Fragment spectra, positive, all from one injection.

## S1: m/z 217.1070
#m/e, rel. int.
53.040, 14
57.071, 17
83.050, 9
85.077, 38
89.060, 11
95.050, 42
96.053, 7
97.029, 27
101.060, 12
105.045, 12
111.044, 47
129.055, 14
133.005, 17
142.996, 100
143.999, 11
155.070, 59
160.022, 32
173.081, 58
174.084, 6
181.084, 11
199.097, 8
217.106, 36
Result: Ion formula probably C10H17O5+. Retention time: 3.7 min.
Peaks:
  217.106 precursor
  199.097 C10H15O4+
  173.081 C8H13O4+
  155.070 C8H11O3+
  129.055 C6H9O3+
  111.044 C6H7O2+
  101.060 C5H9O2+
  97.029 C5H5O2+
  95.050 C6H7O+
  89.060 C4H9O2+
  83.050 C5H7O+
  57.071 C4H9+
  53.040 C4H5+

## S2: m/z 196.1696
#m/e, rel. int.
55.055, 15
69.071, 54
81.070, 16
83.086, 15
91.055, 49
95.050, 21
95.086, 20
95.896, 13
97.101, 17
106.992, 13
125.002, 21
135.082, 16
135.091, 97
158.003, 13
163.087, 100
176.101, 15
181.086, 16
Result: Ion formula probably C12H22NO+. This scan alone may not settle the call. Much of the strong signal is not assigned to this ion. Retention time: 3.7 min.

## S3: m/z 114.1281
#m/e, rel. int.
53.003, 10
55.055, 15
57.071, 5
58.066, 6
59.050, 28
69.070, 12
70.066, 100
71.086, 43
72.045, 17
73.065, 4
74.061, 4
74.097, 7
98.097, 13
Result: C7H16N+; most likely C7H15N as [M+H]+. No structure assigned. This scan alone may not settle the call. Retention time: 3.7 min.
Possible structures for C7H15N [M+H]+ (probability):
  Azocane, C1CCCNCCC1 0.10
  2,6-Dimethylpiperidine, CC1CCCC(C)N1 0.04
  2-ethylpiperidine, CCC1CCCCN1 0.04
  2,4-dimethylpiperidine, CC1CCNC(C)C1 0.03
  none of these 0.79
Peaks:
  98.097 C6H12N+
  74.097 C4H12N+
  71.086 C5H11+
  70.066 C4H8N+
  69.070 C5H9+
  58.066 C3H8N+
  57.071 C4H9+
  55.055 C4H7+

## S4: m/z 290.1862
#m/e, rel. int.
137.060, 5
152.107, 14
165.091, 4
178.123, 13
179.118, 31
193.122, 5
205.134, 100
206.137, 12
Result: Ion formula probably C16H24N3O2+. Retention time: 3.6 min.
Peaks:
  205.134 C12H17N2O+
  193.122 C12H17O2+
  179.118 C10H15N2O+
  178.123 C11H16NO+
  165.091 C10H13O2+
  152.107 C9H14NO+
  137.060 C8H9O2+

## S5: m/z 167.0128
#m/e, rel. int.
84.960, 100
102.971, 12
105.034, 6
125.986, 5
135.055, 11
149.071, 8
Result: Likely inorganic or metal-containing ion. Retention time: 3.4 min.

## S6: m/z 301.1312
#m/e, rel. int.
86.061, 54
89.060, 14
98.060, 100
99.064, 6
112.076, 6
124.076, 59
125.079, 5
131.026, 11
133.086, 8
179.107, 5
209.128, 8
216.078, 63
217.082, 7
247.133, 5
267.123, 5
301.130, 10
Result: Small ions: 133.086 C6H13O3+, 124.076 C7H10NO+, 112.076 C6H10NO+, 98.060 C5H8NO+. Retention time: 3.6 min.

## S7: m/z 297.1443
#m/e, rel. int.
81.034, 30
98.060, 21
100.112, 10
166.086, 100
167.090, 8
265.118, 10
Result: Ion formula probably C14H21N2O5+. Retention time: 3.6 min.
Peaks:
  265.118 C13H17N2O4+
  166.086 C9H12NO2+
  100.112 C6H14N+
  98.060 C5H8NO+
  81.034 C5H5O+

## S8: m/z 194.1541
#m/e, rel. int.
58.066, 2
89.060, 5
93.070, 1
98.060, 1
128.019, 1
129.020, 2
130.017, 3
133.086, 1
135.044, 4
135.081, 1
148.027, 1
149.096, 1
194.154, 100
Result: Ion formula probably C12H20NO+. The call may need more than this one scan. Retention time: 3.6 min.

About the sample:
Source given for the study: Water
Study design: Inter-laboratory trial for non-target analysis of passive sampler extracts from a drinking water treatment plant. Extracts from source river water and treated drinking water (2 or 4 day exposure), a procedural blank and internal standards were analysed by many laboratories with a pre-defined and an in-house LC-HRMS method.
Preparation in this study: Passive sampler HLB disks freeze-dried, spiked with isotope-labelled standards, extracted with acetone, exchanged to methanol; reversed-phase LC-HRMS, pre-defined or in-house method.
Method: in-house method, reversed-phase LC-HRMS
Material: drinking water passive sampler extract
Tags: Network
